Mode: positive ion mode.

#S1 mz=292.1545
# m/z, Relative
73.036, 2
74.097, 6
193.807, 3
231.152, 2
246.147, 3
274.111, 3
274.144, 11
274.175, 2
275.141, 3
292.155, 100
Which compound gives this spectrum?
Ion formula C16H22NO4+; adduct and structure open. Retention time: 71 s.

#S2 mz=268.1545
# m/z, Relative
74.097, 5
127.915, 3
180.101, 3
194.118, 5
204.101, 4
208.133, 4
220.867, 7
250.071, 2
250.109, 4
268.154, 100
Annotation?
Ion formula C14H22NO4+; adduct and structure open. A better scan would help confirm this. Retention time: 72 s.

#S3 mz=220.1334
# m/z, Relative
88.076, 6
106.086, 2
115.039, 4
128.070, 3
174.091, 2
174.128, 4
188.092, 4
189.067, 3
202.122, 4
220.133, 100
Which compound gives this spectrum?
C13H18NO2+; most likely C13H17NO2 as [M+H]+. No structure assigned. Retention time: 73 s.

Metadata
Source given for the study: environmental samples
Acquired on: Q Exactive HF
Preparation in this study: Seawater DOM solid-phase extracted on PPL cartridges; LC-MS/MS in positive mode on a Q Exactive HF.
Material: seawater dissolved organic matter
Extract: PPL solid-phase extraction
Method: LC-MS/MS positive mode, Q Exactive HF
Setting: incubation experiment E2
Project: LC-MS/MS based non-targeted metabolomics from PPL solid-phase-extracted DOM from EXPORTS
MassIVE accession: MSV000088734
